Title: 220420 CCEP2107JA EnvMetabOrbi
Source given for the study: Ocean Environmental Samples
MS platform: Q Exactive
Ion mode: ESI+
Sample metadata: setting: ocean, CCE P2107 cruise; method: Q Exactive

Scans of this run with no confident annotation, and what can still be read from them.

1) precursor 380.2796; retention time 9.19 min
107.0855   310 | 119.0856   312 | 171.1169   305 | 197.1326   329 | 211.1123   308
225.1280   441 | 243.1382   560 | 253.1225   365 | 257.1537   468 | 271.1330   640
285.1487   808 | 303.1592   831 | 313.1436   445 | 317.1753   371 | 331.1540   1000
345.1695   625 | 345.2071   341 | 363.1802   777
Small ions: 171.1169 C13H15+, 119.0856 C9H11+, 107.0855 C8H11+. No confident formula. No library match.

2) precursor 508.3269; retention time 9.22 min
86.0965   40 | 104.1070   1000 "C5H14NO+" | 132.1019   197 "C6H14NO2+" | 508.3269   462 "precursor"
[M+H]+ of C28H45NO7; probably CCC=CCC=CCC=CCC=CCC=CCC(=O)OCC(O)COC(OCC[N+](C)(C)C)C(=O)[O-] or a near isomer. Confidence 0.71.
Candidates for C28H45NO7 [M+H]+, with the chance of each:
  71% CCC=CCC=CCC=CCC=CCC=CCC(=O)OCC(O)COC(OCC[N+](C)(C)C)C(=O)[O-]
  29% other

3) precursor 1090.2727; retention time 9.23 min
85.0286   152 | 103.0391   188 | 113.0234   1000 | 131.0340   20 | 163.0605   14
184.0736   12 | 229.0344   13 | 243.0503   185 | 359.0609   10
Small ions: 113.0234 C5H5O3+, 103.0391 C4H7O3+, 85.0286 C4H5O2+. No confident formula. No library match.

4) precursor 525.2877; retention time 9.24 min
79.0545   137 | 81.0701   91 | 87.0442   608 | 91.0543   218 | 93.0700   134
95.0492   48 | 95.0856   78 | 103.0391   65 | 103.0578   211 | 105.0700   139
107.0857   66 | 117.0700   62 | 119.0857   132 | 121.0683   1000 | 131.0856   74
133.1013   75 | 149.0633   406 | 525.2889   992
Ranked ion formulas (unconfirmed): C28H45O7S+ (100% of fragment height). Top candidate: [M+H]+ of C28H44O7S. Under C28H45O7S+: peaks explained: 149.0633 C6H13O2S+, 133.1013 C10H13+, 131.0856 C10H11+, 121.0683 C5H13OS+, 119.0857 C9H11+, 117.0700 C9H9+, 107.0857 C8H11+, 105.0700 C8H9+, 103.0578 C5H11S+, 103.0391 C4H7O3+, 95.0856 C7H11+, 95.0492 C6H7O+, 93.0700 C7H9+, 91.0543 C7H7+, 87.0442 C4H7O2+, 81.0701 C6H9+, 79.0545 C6H7+. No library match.

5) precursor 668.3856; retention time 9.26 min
81.0701   305 "C6H9+" | 85.0286   212 "C4H5O2+" | 91.0391   181 "C3H7O3+" | 95.0856   400 "C7H11+" | 97.0285   130 "C5H5O2+"
109.1013   207 "C8H13+" | 121.1013   202 "C9H13+" | 123.1169   167 "C9H15+" | 133.1012   140 "C10H13+" | 135.1169   217 "C10H15+"
137.1326   172 "C10H17+" | 145.0497   161 "C6H9O4+" | 151.1483   130 "C11H19+" | 161.1326   160 "C12H17+" | 163.0603   141 "C6H11O5+"
217.1954   976 "C16H25+" | 235.2059   1000 "C16H27O+" | 309.2427   428 "C19H33O3+"
Tentative composition C31H58NO14+.

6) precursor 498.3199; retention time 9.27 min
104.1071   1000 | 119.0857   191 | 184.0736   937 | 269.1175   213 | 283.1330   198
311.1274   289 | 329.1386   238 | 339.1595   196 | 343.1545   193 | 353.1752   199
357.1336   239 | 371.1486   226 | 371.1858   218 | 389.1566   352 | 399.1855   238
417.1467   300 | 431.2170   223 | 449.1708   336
Ion formula C23H49NO8P+; adduct and structure open. This scan alone may not settle the call.

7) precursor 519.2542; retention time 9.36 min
79.0545   66 "C6H7+" | 81.0702   69 "C6H9+" | 89.0421   1000 "C4H9S+" | 91.0544   90 "C7H7+" | 93.0700   81 "C7H9+"
95.0857   69 "C7H11+" | 104.1072   79 | 105.0701   66 "C8H9+" | 107.0528   240 "C4H11OS+" | 107.0857   55 "C8H11+"
119.0858   88 "C9H11+" | 121.1014   49 "C9H13+" | 125.0000   308 "C2H6O4P+" | 133.1014   56 "C10H13+" | 161.1328   53 "C12H17+"
184.0735   50 | 187.0192   134 "C4H12O4PS+" | 333.2431   134 "C21H33O3+ loss of C4H11O4PS"
Tentative composition C25H44O7PS+. Confidence 0.70.

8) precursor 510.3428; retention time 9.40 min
81.0702   20 | 86.0966   38 | 91.0543   19 | 93.0701   21 | 95.0857   21
104.1071   1000 "C5H14NO+" | 105.0700   22 | 107.0856   24 | 119.0856   23 | 121.1014   18
132.1021   202 "C6H14NO2+" | 133.1013   18 | 145.1011   18 | 383.1882   23 | 401.1539   20
443.2097   23 | 461.2290   31 | 510.3429   734 "precursor"
[M+H]+ of C28H47NO7; probably LDGCC 18:4, CCC=CCC=CCC=CCC=CCCCCC(=O)OCC(O)COC(OCC[N+](C)(C)C)C(=O)[O-] or a near isomer. Confidence 0.73.

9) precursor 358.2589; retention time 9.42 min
85.0650   273 "C5H9O+" | 91.0543   380 "C7H7+" | 93.0700   680 "C7H9+" | 99.0442   737 "C5H7O2+" | 107.0856   301 "C8H11+"
117.0700   372 "C9H9+" | 131.0856   494 "C10H11+" | 135.0805   1000 "C9H11O+" | 143.0857   440 "C11H11+" | 145.1013   403 "C11H13+"
157.1014   327 "C12H13+" | 161.0963   263 "C11H13O+ loss of C8H23NO4" | 185.1325   409 "C14H17+ loss of C5H19NO5" | 199.1328   297 "C11H19O3+ loss of C8H17NO2" | 209.1331   289
227.1433   472 "C16H19O+ loss of C3H17NO4" | 259.1695   423 "C17H23O2+ loss of C2H13NO3" | 291.1956   557 "C18H27O3+ loss of CH9NO2"
Likely formula C19H32O5 ([M+NH4]+, ion C19H36NO5+). Confidence 0.84.

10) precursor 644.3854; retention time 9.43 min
81.0701   60 "C6H9+" | 85.0286   97 "C4H5O2+" | 85.1013   46 "C6H13+" | 91.0391   76 "C3H7O3+" | 95.0856   117 "C7H11+"
97.0285   55 "C5H5O2+" | 97.1013   44 "C7H13+" | 109.1013   73 "C8H13+" | 111.1169   42 "C8H15+" | 123.1169   49 "C9H15+"
127.0391   49 "C6H7O3+" | 137.1326   30 | 145.0497   66 "C6H9O4+" | 163.0603   52 "C6H11O5+" | 211.2059   193 "C14H27O+"
229.2165   49 "C14H29O2+" | 285.2427   1000 "C17H33O3+" | 303.2533   263 "C17H35O4+"
Tentative composition C29H58NO14+.

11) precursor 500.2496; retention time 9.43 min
109.0650   435 "C7H9O+" | 119.0858   453 "C9H11+" | 133.1014   429 "C10H13+" | 177.0914   412 "C11H13O2+" | 229.1225   404 "C15H17O2+"
271.1330   436 "C17H19O3+" | 299.1279   625 | 313.1440   616 | 317.1389   497 | 327.1228   470
331.1543   690 | 341.1385   547 | 359.1491   720 | 373.1652   633 "C21H25O6+ loss of C3H13NO4" | 391.1756   793 "C21H27O7+ loss of C3H11NO3"
419.1674   803 | 433.1795   528 | 451.1942   1000
Likely formula C24H34O10 ([M+NH4]+, ion C24H38NO10+). Confidence 0.87.

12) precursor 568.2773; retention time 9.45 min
81.0701   780 "C6H9+" | 91.0543   584 "C7H7+" | 93.0700   935 "C7H9+" | 95.0492   717 "C6H7O+" | 95.0857   805 "C7H11+"
105.0700   929 "C8H9+" | 107.0856   1000 "C8H11+" | 109.0649   576 "C7H9O+" | 109.1014   601 "C8H13+" | 119.0856   830 "C9H11+"
121.1014   676 "C9H13+" | 131.0855   695 "C10H11+" | 133.1012   662 "C10H13+" | 135.0806   611 "C9H11O+" | 145.1014   697 "C11H13+"
167.0710   736 "C9H11O3+" | 215.1795   591 "C16H23+" | 519.2195   737
A weak lead: SQMG 16:3, C25H42O11S, [M+NH4]+. This scan alone may not settle the call. Confidence 0.66.

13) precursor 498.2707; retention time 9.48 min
93.0700   754 "C7H9+" | 95.0857   689 "C7H11+" | 107.0856   810 "C8H11+" | 119.0857   699 "C9H11+" | 135.0805   672 "C9H11O+"
145.1013   674 "C11H13+" | 269.1173   725 "C17H17O3+" | 283.1332   678 | 311.1645   717 | 329.1382   830
339.1596   791 | 357.1331   771 | 371.1859   815 "C22H27O5+ loss of C3H13NO4" | 389.1588   977 | 399.1845   733
417.1992   710 "C19H31NO9+•" | 431.2140   792 | 449.1687   1000
Tentative composition C25H40NO9+. This scan alone may not settle the call. Confidence 0.74.

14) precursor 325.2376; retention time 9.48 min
79.0545   427 "C6H7+" | 81.0702   658 "C6H9+" | 93.0700   694 "C7H9+" | 95.0856   506 "C7H11+" | 107.0857   534 "C8H11+"
109.1013   386 "C8H13+" | 121.1013   716 "C9H13+" | 131.0856   444 "C10H11+ loss of C9H22O4" | 133.1013   414 "C10H13+ loss of C9H20O4" | 135.1169   1000 "C10H15+ loss of C9H18O4"
145.1014   547 "C11H13+ loss of C8H20O4" | 147.1170   401 "C11H15+ loss of C8H18O4" | 149.1327   612 "C11H17+ loss of C8H16O4" | 159.1170   486 "C12H15+ loss of C7H18O4" | 173.1326   380 "C13H17+ loss of C6H16O4"
215.1797   999 "C16H23+ loss of C3H10O4" | 233.1171   417 | 233.1903   959 "C16H25O+ loss of C3H8O3"
Likely the lipid MG 16:3 (C19H32O4, [M+H]+). Confidence 0.85.

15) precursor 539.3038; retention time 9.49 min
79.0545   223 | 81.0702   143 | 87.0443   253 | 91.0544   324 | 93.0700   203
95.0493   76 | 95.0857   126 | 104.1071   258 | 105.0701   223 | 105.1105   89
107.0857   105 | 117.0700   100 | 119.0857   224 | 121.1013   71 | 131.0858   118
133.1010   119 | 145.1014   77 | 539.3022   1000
Small ions: 145.1014 C11H13+, 133.1010 C10H13+, 131.0858 C10H11+, 121.1013 C9H13+, 119.0857 C9H11+, 117.0700 C9H9+, 107.0857 C8H11+, 105.0701 C8H9+, 104.1071 C5H14NO+, 95.0857 C7H11+, 95.0493 C6H7O+, 93.0700 C7H9+, 91.0544 C7H7+, 87.0443 C4H7O2+, 81.0702 C6H9+, 79.0545 C6H7+. Often a marker: 104.1071 (choline), 91.0544 (benzyl or tropylium); isomers are possible. No confident formula. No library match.

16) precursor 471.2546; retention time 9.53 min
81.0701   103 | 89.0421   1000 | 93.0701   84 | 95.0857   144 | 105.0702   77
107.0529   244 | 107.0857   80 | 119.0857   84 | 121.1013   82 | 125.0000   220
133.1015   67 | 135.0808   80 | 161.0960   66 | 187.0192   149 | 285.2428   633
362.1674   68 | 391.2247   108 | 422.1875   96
Small ions: 161.0960 C11H13O+, 135.0808 C9H11O+, 133.1015 C10H13+, 121.1013 C9H13+, 119.0857 C9H11+, 107.0857 C8H11+, 105.0702 C8H9+, 95.0857 C7H11+, 93.0701 C7H9+, 81.0701 C6H9+. No confident formula. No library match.

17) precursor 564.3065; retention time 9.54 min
79.0546   168 "C6H7+" | 81.0701   172 "C6H9+" | 86.0967   328 "C5H12N+" | 93.0701   195 "C7H9+" | 95.0492   157 "C6H7O+"
95.0857   202 "C7H11+" | 105.0700   157 "C8H9+" | 107.0856   197 "C8H11+" | 119.0858   166 "C9H11+" | 121.1014   144 "C9H13+"
131.0858   156 "C10H11+" | 135.0806   161 "C9H11O+" | 140.1072   252 "C8H14NO+" | 145.1011   153 "C11H13+" | 146.9820   1000 "C2H5NaO4P+"
149.0963   149 "C10H13O+" | 381.2420   263 "C25H33O3+ loss of C3H15NNaO4P" | 505.2333   641 "C25H39NaO7P+ loss of C3H9N"
A weak lead: LPC 20:5, C28H48NO7P, [M+Na]+. This scan alone may not settle the call. Confidence 0.67.

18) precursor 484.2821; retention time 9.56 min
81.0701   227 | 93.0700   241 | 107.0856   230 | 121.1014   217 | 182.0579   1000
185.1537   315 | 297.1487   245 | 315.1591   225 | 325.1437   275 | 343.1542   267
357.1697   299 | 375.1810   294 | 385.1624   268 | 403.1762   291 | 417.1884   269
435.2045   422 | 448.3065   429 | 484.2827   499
Mass differences fit HCl to 448.3065. Small ions: 121.1014 C9H13+, 107.0856 C8H11+, 93.0700 C7H9+, 81.0701 C6H9+. No confident formula. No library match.

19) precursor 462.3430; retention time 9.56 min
81.0701   30 | 86.0967   36 | 93.0701   21 | 95.0858   21 | 104.1071   1000 "C5H14NO+"
105.0700   18 | 107.0857   22 | 109.0650   24 | 119.0857   23 | 121.1014   19
131.0858   18 | 132.1021   202 "C6H14NO2+" | 133.1014   22 | 149.0964   17 | 157.1014   17
413.1997   24 | 445.2248   17 | 462.3431   959 "precursor"
Tentatively LDGCC 14:0, CCCCCCCCCCCCCC(=O)OCC(O)COC(OCC[N+](C)(C)C)C(=O)[O-] or a related isomer (C24H47NO7, [M+H]+). Confidence 0.65.
Candidates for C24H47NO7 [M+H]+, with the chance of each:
  44% LDGCC 14:0, CCCCCCCCCCCCCC(=O)OCC(O)COC(OCC[N+](C)(C)C)C(=O)[O-]
  56% other

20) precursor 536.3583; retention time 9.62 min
79.0545   37 | 81.0702   45 "C6H9+" | 86.0966   36 | 91.0543   43 "C7H7+" | 93.0700   59 "C7H9+"
95.0856   46 "C7H11+" | 104.1071   1000 "C5H14NO+" | 105.0699   33 | 107.0855   42 "C8H11+" | 111.0443   36
119.0856   36 | 121.1013   32 | 132.1021   198 "C6H14NO2+" | 133.1013   30 | 139.0156   104
336.2618   74 | 359.1700   51 | 536.3602   835 "precursor"
[M+H]+ of C30H49NO7; probably LDGCC 20:5, CCC=CCC=CCC=CCC=CCC=CCCCC(=O)OCC(O)COC(OCC[N+](C)(C)C)C(=O)[O-] or a near isomer. Confidence 0.78.

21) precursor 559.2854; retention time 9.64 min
79.0545   290 "C6H7+" | 81.0701   223 "C6H9+" | 91.0544   344 "C7H7+" | 93.0700   315 "C7H9+" | 95.0856   237 "C7H11+"
105.0700   268 "C8H9+" | 107.0857   214 "C8H11+" | 109.0286   132 "C6H5O2+" | 111.0443   119 "C6H7O2+" | 117.0701   129 "C9H9+"
119.0857   276 "C9H11+" | 121.1013   154 "C9H13+" | 131.0857   186 "C10H11+" | 133.1013   193 "C10H13+" | 139.0156   473 "C3H8O4P+"
145.1014   123 "C11H13+" | 359.2584   159 "C23H35O3+" | 523.3463   1000
Tentative composition C28H48O7PS+. Confidence 0.85.

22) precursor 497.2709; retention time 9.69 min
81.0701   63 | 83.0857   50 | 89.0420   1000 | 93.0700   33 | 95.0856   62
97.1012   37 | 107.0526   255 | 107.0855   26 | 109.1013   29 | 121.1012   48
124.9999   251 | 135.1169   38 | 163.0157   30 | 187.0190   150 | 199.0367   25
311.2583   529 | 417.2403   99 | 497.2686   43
Small ions: 95.0856 C7H11+, 81.0701 C6H9+. No confident formula. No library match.

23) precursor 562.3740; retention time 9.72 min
81.0702   10 | 86.0966   46 "C5H12N+" | 91.0544   11 | 104.1071   1000 "C5H14NO+" | 132.1021   227 "C6H14NO2+"
178.1075   55 "C7H16NO4+" | 562.3746   630 "precursor"
Tentative composition C32H52NO7+. Likely class: Glycerolipids. Confidence 0.85.

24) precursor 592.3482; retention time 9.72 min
79.0545   22 | 81.0701   17 | 91.0543   28 | 93.0700   25 | 98.0602   55 "C5H8NO+"
102.0551   68 "C4H8NO2+" | 105.0700   18 | 116.0707   157 "C5H10NO2+" | 119.0857   19 | 130.0500   573 "C5H8NO3+"
131.0856   18 | 134.0813   349 "C5H12NO3+" | 144.0657   1000 "C6H10NO3+" | 162.0762   49 "C6H12NO4+" | 172.0605   27
190.0712   780 "C7H12NO5+" | 282.1187   63 "C10H20NO8+" | 592.3489   212 "precursor"
Tentative composition C32H50NO9+. This scan alone may not settle the call. Confidence 0.74.

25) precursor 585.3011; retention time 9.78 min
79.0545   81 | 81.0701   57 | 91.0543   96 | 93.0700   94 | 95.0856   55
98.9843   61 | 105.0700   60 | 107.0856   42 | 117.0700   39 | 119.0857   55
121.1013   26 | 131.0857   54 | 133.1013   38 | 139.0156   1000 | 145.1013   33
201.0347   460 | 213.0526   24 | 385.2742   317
Small ions: 131.0857 C10H11+, 119.0857 C9H11+, 105.0700 C8H9+, 95.0856 C7H11+, 93.0700 C7H9+, 91.0543 C7H7+, 81.0701 C6H9+, 79.0545 C6H7+. No confident formula. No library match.
